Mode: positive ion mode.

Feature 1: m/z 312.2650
- 85.029: 3.9 (C4H5O2+)
- 97.029: 4.1 (C5H5O2+)
- 100.112: 14.1 (C6H14N+)
- 111.044: 3.2 (C6H7O2+)
- 115.039: 2.2
- 127.039: 4.4
- 128.071: 2.0 (C6H10NO2+)
- 133.050: 2.5
- 145.050: 2.0
- 168.175: 23.1 (C11H22N+)
- 185.201: 2.4 (C11H25N2+)
- 209.165: 4.1 (C12H21N2O+)
- 227.175: 2.2 (C12H23N2O2+)
- 244.202: 3.1 (C12H26N3O2+)
- 276.087: 2.5
- 277.110: 2.1
- 277.143: 2.1
- 294.094: 3.4
- 294.143: 3.0
- 294.171: 2.4
- 295.126: 4.3
- 312.265: 100.0 (precursor)
ID: The ion is C17H34N3O2+. A better scan would help confirm this. Estimated probability 0.93. Retention time: 0.8 min.

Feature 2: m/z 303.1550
- 86.060: 39.4 (C4H8NO+)
- 96.081: 9.1 (C6H10N+)
- 100.076: 5.0 (C5H10NO+)
- 110.060: 4.9 (C6H8NO+)
- 111.044: 7.6 (C6H7O2+)
- 114.091: 100.0 (C6H12NO+)
- 128.071: 20.0 (C6H10NO2+)
- 131.118: 10.2 (C6H15N2O+)
- 150.091: 4.8 (C9H12NO+)
- 152.071: 3.1
- 178.086: 6.8 (C10H12NO2+)
- 182.081: 18.6 (C9H12NO3+)
- 200.092: 18.7 (C9H14NO4+)
- 206.118: 7.6 (C12H16NO2+)
- 214.107: 4.5 (C10H16NO4+)
- 224.128: 14.2 (C12H18NO3+)
- 241.128: 3.4
- 241.155: 60.1 (C12H21N2O3+)
- 253.119: 4.2 (C12H17N2O4+)
- 258.181: 59.0
- 271.128: 3.6
- 285.147: 3.2
ID: Best ion formula, uncertain: C13H23N2O6+. This ion alone may not settle the call. Estimated probability 0.62. Retention time: 2.1 min.

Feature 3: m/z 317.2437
- 83.086: 8.2 (C6H11+)
- 86.097: 48.2 (C5H12N+)
- 87.081: 6.7 (C5H11O+)
- 98.096: 5.1 (C6H12N+)
- 100.076: 6.1 (C5H10NO+)
- 100.112: 6.4 (C6H14N+)
- 104.107: 8.6 (C5H14NO+)
- 111.044: 11.3 (C6H7O2+)
- 128.071: 14.1 (C6H10NO2+)
- 128.107: 11.6 (C7H14NO+)
- 140.071: 7.4 (C7H10NO2+)
- 168.138: 17.5 (C10H18NO+)
- 182.081: 19.7
- 182.117: 6.3
- 186.149: 13.4 (C10H20NO2+)
- 196.133: 47.2
- 214.108: 7.0
- 214.144: 100.0 (C11H20NO3+)
- 235.097: 5.5
- 282.103: 5.2
- 299.167: 7.7
- 317.244: 48.0 (precursor)
ID: C16H33N2O4+; most likely C16H32N2O4 as [M+H]+. No structure assigned. Likely class: Fatty Acyls. Estimated probability 0.87. Retention time: 3.6 min.
Possible structures for C16H32N2O4 [M+H]+ (probability): O=C(CCCCC(=O)NCCCCCO)NCCCCCO (in silico), p=0.15; something else, p=0.85

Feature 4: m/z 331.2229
- 86.060: 100.0 (C4H8NO+)
- 86.096: 4.1 (C5H12N+)
- 87.044: 2.6
- 100.076: 14.7 (C5H10NO+)
- 101.060: 14.6 (C5H9O2+)
- 111.044: 3.0
- 114.091: 2.8
- 118.086: 2.7
- 150.091: 26.5 (C9H12NO+)
- 152.107: 8.2 (C9H14NO+)
- 178.086: 49.3 (C10H12NO2+)
- 182.118: 3.1
- 186.113: 2.8
- 196.097: 15.4
- 196.133: 5.2 (C11H18NO2+)
- 200.128: 5.1 (C10H18NO3+)
- 214.108: 8.3 (C10H16NO4+)
- 214.143: 7.0 (C11H20NO3+)
- 228.123: 27.9 (C11H18NO4+)
- 295.166: 2.4
- 313.176: 3.2
- 331.223: 4.1 (precursor)
ID: C16H31N2O5+; most likely C16H30N2O5 as [M+H]+. No structure assigned. Estimated probability 0.82. Retention time: 3.6 min.

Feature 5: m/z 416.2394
- 100.039: 40.2 (C4H6NO2+)
- 100.112: 20.5 (C6H14N+)
- 103.039: 30.0 (C4H7O3+)
- 182.082: 58.5 (C9H12NO3+)
- 182.118: 100.0 (C10H16NO2+)
- 199.144: 18.4 (C10H19N2O2+)
- 200.092: 32.9 (C9H14NO4+)
- 200.128: 23.7 (C10H18NO3+)
- 210.149: 42.4 (C12H20NO2+)
- 217.155: 25.7 (C10H21N2O3+)
- 309.181: 44.5 (C16H25N2O4+)
- 317.103: 20.8
- 317.140: 16.9
- 327.192: 34.6 (C16H27N2O5+)
- 335.114: 25.6
- 345.136: 14.9
- 353.123: 18.3
- 363.109: 27.6
- 363.147: 21.7
- 381.120: 37.1
- 381.158: 17.4
- 398.229: 74.5 (C19H32N3O6+)
ID: Best ion formula, uncertain: C19H34N3O7+. Estimated probability 0.56. Retention time: 3.7 min.

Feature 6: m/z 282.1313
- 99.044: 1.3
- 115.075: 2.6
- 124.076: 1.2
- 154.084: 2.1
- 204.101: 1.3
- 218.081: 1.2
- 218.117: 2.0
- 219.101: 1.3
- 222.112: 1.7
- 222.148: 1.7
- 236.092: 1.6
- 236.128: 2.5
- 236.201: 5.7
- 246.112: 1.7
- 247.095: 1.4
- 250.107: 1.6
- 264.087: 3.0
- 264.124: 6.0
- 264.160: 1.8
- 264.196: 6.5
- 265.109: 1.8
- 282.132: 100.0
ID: Best ion formula, uncertain: C12H21NNaO5+. Retention time: 3.8 min.

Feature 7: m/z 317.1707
- 81.070: 5.6 (C6H9+)
- 83.086: 9.1 (C6H11+)
- 93.070: 5.7 (C7H9+)
- 95.086: 4.9 (C7H11+)
- 100.112: 26.5 (C6H14N+)
- 117.139: 7.9 (C6H17N2+)
- 118.050: 12.4 (C4H8NO3+)
- 126.091: 49.9 (C7H12NO+)
- 130.050: 9.5 (C5H8NO3+)
- 135.081: 7.3 (C9H11O+)
- 139.075: 6.1 (C8H11O2+)
- 143.118: 34.4 (C7H15N2O+)
- 168.102: 18.2 (C9H14NO2+)
- 185.129: 11.2 (C9H17N2O2+)
- 200.128: 43.0 (C10H18NO3+)
- 211.108: 35.3 (C10H15N2O3+)
- 217.155: 41.1 (C10H21N2O3+)
- 240.123: 8.6 (C12H18NO4+)
- 243.134: 100.0 (C11H19N2O4+)
- 253.120: 12.7
- 272.150: 7.3 (C13H22NO5+)
- 285.145: 72.3 (C13H21N2O5+)
ID: [M+H]+ of C14H24N2O6; best candidate, uncertain: COC(=O)CC(=O)NCCCCCCNC(=O)CC(=O)OC. Estimated probability 0.53. Retention time: 4.2 min.
Possible structures for C14H24N2O6 [M+H]+ (probability): COC(=O)CC(=O)NCCCCCCNC(=O)CC(=O)OC, p=0.53; something else, p=0.47

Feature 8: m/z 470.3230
- 81.070: 12.4 (C6H9+)
- 98.096: 25.8 (C6H12N+)
- 100.112: 20.1 (C6H14N+)
- 111.044: 9.0 (C6H7O2+)
- 114.091: 8.9 (C6H12NO+)
- 116.107: 11.5 (C6H14NO+)
- 128.071: 13.6 (C6H10NO2+)
- 182.154: 25.0 (C11H20NO+)
- 198.149: 37.6 (C11H20NO2+)
- 209.165: 11.6 (C12H21N2O+)
- 210.149: 100.0 (C12H20NO2+)
- 226.144: 56.2 (C12H20NO3+)
- 227.176: 8.2 (C12H23N2O2+)
- 228.160: 22.2 (C12H22NO3+)
- 245.186: 14.1 (C12H25N2O3+)
- 325.249: 8.1 (C18H33N2O3+)
- 337.212: 33.4 (C18H29N2O4+)
- 355.223: 27.6 (C18H31N2O5+)
- 435.167: 8.3
- 452.312: 25.8 (C24H42N3O5+)
- 453.344: 9.4
- 470.323: 28.4 (precursor)
ID: C24H44N3O6+; most likely C24H43N3O6 as [M+H]+. No structure assigned. Estimated probability 0.87. Retention time: 5.1 min.

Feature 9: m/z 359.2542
- 83.086: 18.1 (C6H11+)
- 98.097: 63.2 (C6H12N+)
- 100.039: 46.7 (C4H6NO2+)
- 100.112: 26.2 (C6H14N+)
- 101.060: 21.4 (C5H9O2+)
- 114.055: 36.4 (C5H8NO2+)
- 115.039: 21.5 (C5H7O3+)
- 129.055: 17.9 (C6H9O3+)
- 182.118: 100.0 (C10H16NO2+)
- 196.133: 75.0 (C11H18NO2+)
- 198.149: 22.5 (C11H20NO2+)
- 208.133: 10.8
- 210.149: 10.2 (C12H20NO2+)
- 214.144: 18.1 (C11H20NO3+)
- 225.160: 28.2 (C12H21N2O2+)
- 226.144: 38.0 (C12H20NO3+)
- 228.160: 18.4 (C12H22NO3+)
- 245.186: 9.4 (C12H25N2O3+)
- 295.166: 98.0
- 327.192: 69.8
- 342.228: 35.5 (C18H32NO5+)
- 359.254: 14.9 (precursor)
ID: C18H35N2O5+; most likely C18H34N2O5 as [M+H]+. No structure assigned. Estimated probability 0.81. Retention time: 5.2 min.

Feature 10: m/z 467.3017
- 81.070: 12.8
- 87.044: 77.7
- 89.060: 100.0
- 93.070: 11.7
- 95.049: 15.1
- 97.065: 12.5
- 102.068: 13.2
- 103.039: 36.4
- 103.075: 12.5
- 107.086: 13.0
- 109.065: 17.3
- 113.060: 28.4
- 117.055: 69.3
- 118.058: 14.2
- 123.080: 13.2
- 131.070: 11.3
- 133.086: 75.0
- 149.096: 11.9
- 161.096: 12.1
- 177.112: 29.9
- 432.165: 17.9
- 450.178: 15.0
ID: Fragments with one fitting formula: 149.096 C10H13O+, 133.086 C6H13O3+, 131.070 C6H11O3+, 123.080 C8H11O+, 117.055 C5H9O3+, 113.060 C6H9O2+, 109.065 C7H9O+, 107.086 C8H11+, 103.075 C5H11O2+, 103.039 C4H7O3+, 97.065 C6H9O+, 95.049 C6H7O+, 93.070 C7H9+, 89.060 C4H9O2+, 87.044 C4H7O2+, 81.070 C6H9+. Possible markers: 133.086 (polyethylene glycol unit), 89.060 (polyethylene glycol unit). Retention time: 6.0 min.

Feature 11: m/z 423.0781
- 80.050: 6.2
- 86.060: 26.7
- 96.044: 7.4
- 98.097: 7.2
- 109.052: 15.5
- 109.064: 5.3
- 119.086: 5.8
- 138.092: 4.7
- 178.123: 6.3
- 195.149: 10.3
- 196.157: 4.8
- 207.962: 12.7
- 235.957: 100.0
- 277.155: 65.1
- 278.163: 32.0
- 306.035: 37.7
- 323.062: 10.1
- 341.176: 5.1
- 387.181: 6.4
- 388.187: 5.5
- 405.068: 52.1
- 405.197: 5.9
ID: Neutral losses: H2O to 405.068. Fragments with one fitting formula: 119.086 C9H11+, 98.097 C6H12N+, 96.044 C5H6NO+, 86.060 C4H8NO+, 80.050 C5H6N+. Retention time: 6.1 min.

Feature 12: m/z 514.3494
- 81.070: 9.7 (C6H9+)
- 89.060: 19.6
- 96.081: 17.9 (C6H10N+)
- 99.044: 100.0 (C5H7O2+)
- 100.112: 21.6 (C6H14N+)
- 111.044: 10.6 (C6H7O2+)
- 114.091: 38.9 (C6H12NO+)
- 128.071: 11.1 (C6H10NO2+)
- 129.091: 27.1 (C7H13O2+)
- 133.086: 15.1
- 182.154: 21.5 (C11H20NO+)
- 206.118: 19.9 (C12H16NO2+)
- 210.149: 93.5 (C12H20NO2+)
- 224.129: 29.2 (C12H18NO3+)
- 228.160: 16.1 (C12H22NO3+)
- 242.176: 17.9 (C13H24NO3+)
- 256.155: 23.0 (C13H22NO4+)
- 259.202: 20.4 (C13H27N2O3+)
- 337.213: 19.9 (C18H29N2O4+)
- 369.240: 21.7 (C19H33N2O5+)
- 482.323: 16.0 (C25H44N3O6+)
- 514.351: 57.7 (precursor)
ID: [M+H]+ of C26H47N3O7; a weak lead is COC(=O)CCCCCNC(=O)CCCCCNC(=O)CCCCCNC(=O)CCCCC(=O)OC or something close to it. Likely class: Fatty Acyls. Estimated probability 0.51. Retention time: 6.8 min.
Possible structures for C26H47N3O7 [M+H]+ (probability): COC(=O)CCCCCNC(=O)CCCCCNC(=O)CCCCCNC(=O)CCCCC(=O)OC, p=0.27; something else, p=0.73

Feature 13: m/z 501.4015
- 85.065: 4.6 (C5H9O+)
- 88.112: 5.4 (C5H14N+)
- 100.112: 16.8 (C6H14N+)
- 111.044: 5.8 (C6H7O2+)
- 128.071: 7.9 (C6H10NO2+)
- 170.154: 38.2 (C10H20NO+)
- 180.139: 5.3 (C11H18NO+)
- 182.154: 12.6 (C11H20NO+)
- 198.149: 74.8 (C11H20NO2+)
- 209.165: 10.2 (C12H21N2O+)
- 210.149: 79.3 (C12H20NO2+)
- 227.176: 5.2 (C12H23N2O2+)
- 228.160: 9.7 (C12H22NO3+)
- 242.175: 13.4 (C13H24NO3+)
- 259.202: 25.5 (C13H27N2O3+)
- 296.270: 4.9 (C17H34N3O+)
- 297.254: 10.3 (C17H33N2O2+)
- 337.212: 14.9
- 369.239: 16.2
- 424.318: 18.6 (C23H42N3O4+)
- 438.333: 6.9 (C24H44N3O4+)
- 456.344: 100.0 (C24H46N3O5+)
ID: Best ion formula, uncertain: C26H53N4O5+. Estimated probability 0.52. Retention time: 7.3 min.

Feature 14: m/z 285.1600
- 85.065: 3.0
- 88.112: 8.4 (C5H14N+)
- 93.057: 6.6
- 136.039: 2.3
- 170.154: 43.4
- 197.165: 3.5
- 198.149: 72.5
- 212.095: 16.7 (C13H12N2O+•)
- 229.097: 100.0 (C13H13N2O2+)
- 285.158: 10.4 (precursor)
ID: C17H21N2O2+; most likely C17H20N2O2 as [M+H]+. No structure assigned. Likely class: Benzene and substituted derivatives. Estimated probability 0.73. Retention time: 8.3 min.

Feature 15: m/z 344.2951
- 83.086: 3.4
- 98.984: 20.5
- 100.112: 2.8
- 113.060: 9.1
- 114.128: 85.1 (C7H16N+)
- 121.065: 2.1
- 135.080: 5.9 (C9H11O+)
- 163.112: 4.4 (C11H15O+)
- 174.992: 3.8
- 176.989: 2.0
- 177.127: 4.0 (C12H17O+)
- 233.190: 100.0 (C16H25O+)
- 233.212: 6.1
- 233.222: 3.3
- 234.185: 3.3
- 247.201: 3.1
- 328.291: 2.6
ID: Best ion formula, uncertain: C23H38NO+. Estimated probability 0.61. Retention time: 9.5 min.

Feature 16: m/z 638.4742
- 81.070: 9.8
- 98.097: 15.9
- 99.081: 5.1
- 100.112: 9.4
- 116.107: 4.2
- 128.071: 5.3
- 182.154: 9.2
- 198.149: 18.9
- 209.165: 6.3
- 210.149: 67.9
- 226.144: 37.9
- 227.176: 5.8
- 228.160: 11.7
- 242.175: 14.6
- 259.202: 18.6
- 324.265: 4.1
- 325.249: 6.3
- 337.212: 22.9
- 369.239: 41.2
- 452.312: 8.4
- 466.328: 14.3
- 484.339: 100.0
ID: Fragments with one fitting formula: 128.071 C6H10NO2+, 100.112 C6H14N+, 99.081 C6H11O+, 98.097 C6H12N+, 81.070 C6H9+. Candidate ion formulas, none certain: C35H64N3O7+ (score 0.18, explains 100%). Retention time: 10.0 min.

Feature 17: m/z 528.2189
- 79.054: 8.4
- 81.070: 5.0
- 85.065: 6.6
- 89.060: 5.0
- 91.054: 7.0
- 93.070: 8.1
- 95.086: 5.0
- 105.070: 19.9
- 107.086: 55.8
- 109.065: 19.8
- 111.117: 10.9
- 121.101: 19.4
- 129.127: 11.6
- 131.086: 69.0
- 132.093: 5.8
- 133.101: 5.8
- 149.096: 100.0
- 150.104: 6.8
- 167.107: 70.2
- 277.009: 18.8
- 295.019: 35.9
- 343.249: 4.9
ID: Fragments with one fitting formula: 149.096 C10H13O+, 133.101 C10H13+, 131.086 C10H11+, 129.127 C8H17O+, 121.101 C9H13+, 111.117 C8H15+, 109.065 C7H9O+, 107.086 C8H11+, 105.070 C8H9+, 95.086 C7H11+, 93.070 C7H9+, 91.054 C7H7+, 89.060 C4H9O2+, 85.065 C5H9O+, 81.070 C6H9+, 79.054 C6H7+. Candidate ion formulas, none certain: C23H34N3O11+ (score 0.45, explains 100%). Retention time: 11.3 min.

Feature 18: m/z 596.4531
- 81.070: 37.7 (C6H9+)
- 87.044: 65.3 (C4H7O2+)
- 89.060: 18.0
- 95.086: 13.5 (C7H11+)
- 121.065: 21.3 (C8H9O+)
- 133.086: 16.2
- 135.080: 27.9 (C9H11O+)
- 137.132: 15.5 (C10H17+)
- 161.096: 16.9 (C11H13O+)
- 163.076: 13.7 (C10H11O2+)
- 165.091: 20.0 (C10H13O2+)
- 179.106: 36.5 (C11H15O2+)
- 189.091: 14.1 (C12H13O2+)
- 207.102: 39.5 (C12H15O3+)
- 247.206: 17.7 (C17H27O+)
- 271.190: 24.0 (C15H27O4+)
- 277.216: 10.9 (C18H29O2+)
- 295.156: 25.9 (C19H21NO2+•)
- 319.227: 100.0 (C20H31O3+)
- 407.280: 60.9 (C24H39O5+)
- 516.391: 30.4 (C28H54NO7+)
- 596.451: 57.5 (precursor)
ID: Best ion formula, uncertain: C34H62NO7+. Estimated probability 0.79. Retention time: 11.9 min.

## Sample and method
Source given for the study: environmental samples
Mass spectrometer: Q Exactive
Study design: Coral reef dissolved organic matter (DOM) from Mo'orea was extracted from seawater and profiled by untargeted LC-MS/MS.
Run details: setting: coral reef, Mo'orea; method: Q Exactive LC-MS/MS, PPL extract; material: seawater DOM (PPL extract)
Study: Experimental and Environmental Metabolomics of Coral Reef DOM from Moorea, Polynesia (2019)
